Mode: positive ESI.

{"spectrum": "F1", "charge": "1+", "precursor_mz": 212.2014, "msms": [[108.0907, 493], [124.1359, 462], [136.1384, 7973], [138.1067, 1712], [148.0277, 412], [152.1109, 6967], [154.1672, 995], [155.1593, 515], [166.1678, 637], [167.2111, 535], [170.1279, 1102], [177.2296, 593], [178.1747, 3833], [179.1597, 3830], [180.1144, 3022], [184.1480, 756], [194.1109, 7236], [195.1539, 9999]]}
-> Ion formula probably C13H26NO+. Much of the strong signal is not assigned to this ion. RT 3 s.

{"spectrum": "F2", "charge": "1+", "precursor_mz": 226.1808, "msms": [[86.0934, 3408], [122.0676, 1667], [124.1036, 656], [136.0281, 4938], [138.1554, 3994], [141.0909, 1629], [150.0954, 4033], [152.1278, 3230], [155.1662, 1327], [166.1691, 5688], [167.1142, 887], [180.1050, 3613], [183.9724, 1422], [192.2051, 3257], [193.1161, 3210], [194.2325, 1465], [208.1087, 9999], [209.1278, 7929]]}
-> The ion is C13H24NO2+. This scan alone may not settle the call. Much of the strong signal is not assigned to this ion. RT 7 s.

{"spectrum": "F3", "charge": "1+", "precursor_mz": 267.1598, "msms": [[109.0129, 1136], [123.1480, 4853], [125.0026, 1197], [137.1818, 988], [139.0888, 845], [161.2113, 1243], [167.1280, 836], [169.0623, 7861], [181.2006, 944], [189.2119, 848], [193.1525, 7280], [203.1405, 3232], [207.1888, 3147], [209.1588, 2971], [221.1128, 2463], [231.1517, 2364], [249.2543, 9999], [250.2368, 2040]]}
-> The ion is C15H23O4+. This scan alone may not settle the call. Much of the strong signal is not assigned to this ion. RT 8 s.

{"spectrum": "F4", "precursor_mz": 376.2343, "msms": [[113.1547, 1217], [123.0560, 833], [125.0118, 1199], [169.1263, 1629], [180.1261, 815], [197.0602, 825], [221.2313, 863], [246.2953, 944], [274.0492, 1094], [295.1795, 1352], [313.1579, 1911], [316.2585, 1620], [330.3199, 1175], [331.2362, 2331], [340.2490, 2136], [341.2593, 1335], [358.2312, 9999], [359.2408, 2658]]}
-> Low-mass fragments fit 123.0560 C6H7N2O+. RT 9 s.

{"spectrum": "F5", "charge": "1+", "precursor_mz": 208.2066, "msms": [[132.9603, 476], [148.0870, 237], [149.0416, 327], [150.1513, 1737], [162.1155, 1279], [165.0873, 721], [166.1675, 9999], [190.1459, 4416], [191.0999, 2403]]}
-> Ion formula probably C14H26N+. This scan alone may not settle the call. Much of the strong signal is not assigned to this ion. RT 12 s.

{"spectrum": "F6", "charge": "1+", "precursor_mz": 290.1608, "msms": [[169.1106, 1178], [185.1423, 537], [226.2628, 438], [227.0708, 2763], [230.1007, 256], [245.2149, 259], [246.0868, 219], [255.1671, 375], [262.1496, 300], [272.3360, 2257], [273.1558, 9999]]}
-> The ion is C13H24NO6+. This scan alone may not settle the call. RT 21 s.

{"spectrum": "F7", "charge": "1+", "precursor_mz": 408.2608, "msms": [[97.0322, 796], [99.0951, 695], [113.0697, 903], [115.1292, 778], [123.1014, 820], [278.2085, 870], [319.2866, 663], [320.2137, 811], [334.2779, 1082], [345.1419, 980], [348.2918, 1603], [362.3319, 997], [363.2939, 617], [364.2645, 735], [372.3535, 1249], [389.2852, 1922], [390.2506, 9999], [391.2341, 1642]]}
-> Formula candidates: C19H38NO8+ (score 0.24, explains 25%). Neutral losses: NH3 to 391.2341, H2O to 390.2506. RT 30 s.

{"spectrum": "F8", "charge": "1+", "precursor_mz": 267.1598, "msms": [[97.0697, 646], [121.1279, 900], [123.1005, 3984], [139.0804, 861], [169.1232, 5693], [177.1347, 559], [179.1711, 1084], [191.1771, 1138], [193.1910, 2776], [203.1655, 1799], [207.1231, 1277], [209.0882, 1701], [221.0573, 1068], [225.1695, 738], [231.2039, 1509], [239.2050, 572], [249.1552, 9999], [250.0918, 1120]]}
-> Ion formula probably C15H23O4+. Much of the strong signal is not assigned to this ion. RT 41 s.

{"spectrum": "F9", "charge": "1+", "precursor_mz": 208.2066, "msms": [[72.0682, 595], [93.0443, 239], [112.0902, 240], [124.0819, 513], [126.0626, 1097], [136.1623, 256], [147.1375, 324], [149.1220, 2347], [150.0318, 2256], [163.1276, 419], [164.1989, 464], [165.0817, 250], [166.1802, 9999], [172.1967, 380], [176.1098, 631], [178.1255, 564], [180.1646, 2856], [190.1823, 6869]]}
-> Ion formula probably C14H26N+. Much of the strong signal is not assigned to this ion. RT 43 s.

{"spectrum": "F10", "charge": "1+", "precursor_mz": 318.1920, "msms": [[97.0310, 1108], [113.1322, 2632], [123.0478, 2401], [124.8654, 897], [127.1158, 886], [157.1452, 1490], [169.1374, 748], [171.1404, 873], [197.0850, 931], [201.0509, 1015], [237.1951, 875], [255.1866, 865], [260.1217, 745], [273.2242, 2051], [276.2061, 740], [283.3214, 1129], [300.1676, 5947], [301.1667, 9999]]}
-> Neutral losses: NH3 to 301.1667. Low-mass fragments fit 157.1452 C7H17N4+, 113.1322 C8H17+. RT 46 s.

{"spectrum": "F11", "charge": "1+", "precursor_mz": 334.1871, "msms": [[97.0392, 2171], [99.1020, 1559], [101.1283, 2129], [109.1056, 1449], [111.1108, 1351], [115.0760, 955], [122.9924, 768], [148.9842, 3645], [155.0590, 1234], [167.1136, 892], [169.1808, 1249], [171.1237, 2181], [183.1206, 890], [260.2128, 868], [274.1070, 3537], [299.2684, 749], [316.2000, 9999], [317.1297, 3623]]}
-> Low-mass fragments fit 115.0760 C6H11O2+, 97.0392 C4H5N2O+. RT 53 s.

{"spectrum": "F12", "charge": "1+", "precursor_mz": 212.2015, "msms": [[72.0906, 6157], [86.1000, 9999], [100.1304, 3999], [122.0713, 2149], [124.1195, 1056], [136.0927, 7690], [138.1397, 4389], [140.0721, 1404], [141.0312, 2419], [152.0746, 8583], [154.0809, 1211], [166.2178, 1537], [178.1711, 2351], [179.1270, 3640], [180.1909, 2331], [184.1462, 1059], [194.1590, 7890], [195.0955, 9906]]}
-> Ion formula probably C13H26NO+. Much of the strong signal is not assigned to this ion. RT 54 s.

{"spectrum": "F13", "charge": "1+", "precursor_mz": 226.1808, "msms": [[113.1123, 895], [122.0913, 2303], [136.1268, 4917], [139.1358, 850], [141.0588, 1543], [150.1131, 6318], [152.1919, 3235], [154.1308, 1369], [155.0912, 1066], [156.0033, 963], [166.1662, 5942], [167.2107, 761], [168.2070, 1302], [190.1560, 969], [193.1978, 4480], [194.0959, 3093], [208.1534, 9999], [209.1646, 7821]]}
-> Ion formula probably C13H24NO2+. This scan alone may not settle the call. Much of the strong signal is not assigned to this ion. RT 59 s.

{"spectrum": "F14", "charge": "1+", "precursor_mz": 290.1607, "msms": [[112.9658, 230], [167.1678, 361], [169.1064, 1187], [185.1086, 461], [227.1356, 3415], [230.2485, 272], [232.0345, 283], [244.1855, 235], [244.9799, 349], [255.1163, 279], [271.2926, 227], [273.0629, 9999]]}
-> The ion is C13H24NO6+. This scan alone may not settle the call. Much of the strong signal is not assigned to this ion. RT 60 s.

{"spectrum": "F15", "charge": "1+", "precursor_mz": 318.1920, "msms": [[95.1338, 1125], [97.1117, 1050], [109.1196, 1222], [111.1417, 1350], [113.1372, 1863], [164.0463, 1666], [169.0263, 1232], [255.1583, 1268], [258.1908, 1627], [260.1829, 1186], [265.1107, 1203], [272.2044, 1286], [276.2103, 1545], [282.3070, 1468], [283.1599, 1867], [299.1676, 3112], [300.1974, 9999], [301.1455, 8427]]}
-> Ion formula probably C15H28NO6+. This spectrum alone may not be enough to confirm it. Much of the strong signal is not assigned to this ion. RT 66 s.

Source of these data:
Organism: Homo sapiens
MS platform: LTQ Orbitrap Velos
Study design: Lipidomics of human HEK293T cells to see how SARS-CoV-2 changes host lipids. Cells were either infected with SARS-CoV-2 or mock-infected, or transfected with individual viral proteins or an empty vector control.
Run details: material: cells; treatment: mock infection; time: 24 h; strain: HEK293T-ACE2
Title: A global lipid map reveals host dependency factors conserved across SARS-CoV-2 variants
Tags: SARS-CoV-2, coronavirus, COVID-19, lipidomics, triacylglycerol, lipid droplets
